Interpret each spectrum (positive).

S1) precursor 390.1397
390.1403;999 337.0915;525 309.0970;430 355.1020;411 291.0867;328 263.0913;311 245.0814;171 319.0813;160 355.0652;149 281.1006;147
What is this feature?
C16H24NO10+; most likely C16H20O10 as [M+NH4]+. No structure assigned. Retention 45 s.

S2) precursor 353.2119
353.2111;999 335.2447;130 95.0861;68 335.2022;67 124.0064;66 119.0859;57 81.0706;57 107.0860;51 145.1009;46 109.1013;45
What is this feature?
Ion formula probably C23H29O3+. This ion alone may not settle the call. Retention 587 s.
Peaks: 353.2111: C23H29O3+ precursor; 335.2022: C23H27O2+ loss of H2O; 145.1009: C11H13+; 119.0859: C9H11+; 109.1013: C8H13+; 107.0860: C8H11+; 95.0861: C7H11+; 81.0706: C6H9+

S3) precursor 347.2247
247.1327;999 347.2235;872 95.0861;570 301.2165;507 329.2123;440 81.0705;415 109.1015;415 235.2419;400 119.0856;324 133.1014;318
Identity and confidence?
Ion formula probably C18H35O4S+. This ion alone may not settle the call. Retention 606 s.
Peaks: 347.2235: C18H35O4S+ precursor; 235.2419: C17H31+ loss of CH4O4S; 133.1014: C10H13+; 119.0856: C9H11+; 109.1015: C8H13+; 95.0861: C7H11+; 81.0705: C6H9+

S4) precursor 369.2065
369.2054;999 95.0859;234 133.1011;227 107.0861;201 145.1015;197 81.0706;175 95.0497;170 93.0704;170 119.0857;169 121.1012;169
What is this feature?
Ion formula probably C23H29O4+. Retention 606 s.
Peaks: 369.2054: C23H29O4+ precursor; 145.1015: C11H13+; 133.1011: C10H13+; 121.1012: C9H13+; 119.0857: C9H11+; 107.0861: C8H11+; 95.0859: C7H11+; 95.0497: C6H7O+; 93.0704: C7H9+; 81.0706: C6H9+

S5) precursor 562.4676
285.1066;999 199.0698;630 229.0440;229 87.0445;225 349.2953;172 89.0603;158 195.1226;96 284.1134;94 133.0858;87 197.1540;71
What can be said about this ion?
Low-mass fragments fit 89.0603 C4H9O2+, 87.0445 C4H7O2+. Often a marker: 89.0603 (polyethylene glycol unit); isomers are possible. No formula scored well. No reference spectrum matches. Retention 703 s.

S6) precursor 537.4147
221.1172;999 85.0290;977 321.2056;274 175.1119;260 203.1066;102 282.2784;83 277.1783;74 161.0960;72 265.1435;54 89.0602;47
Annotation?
Ion formula probably C32H57O6+. This ion alone may not settle the call. Retention 720 s.
Peaks: 265.1435: C15H21O4+; 221.1172: C13H17O3+; 203.1066: C13H15O2+; 175.1119: C12H15O+; 161.0960: C11H13O+; 85.0290: C4H5O2+

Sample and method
Source given for the study: environmental samples
MS platform: Q Exactive
Preparation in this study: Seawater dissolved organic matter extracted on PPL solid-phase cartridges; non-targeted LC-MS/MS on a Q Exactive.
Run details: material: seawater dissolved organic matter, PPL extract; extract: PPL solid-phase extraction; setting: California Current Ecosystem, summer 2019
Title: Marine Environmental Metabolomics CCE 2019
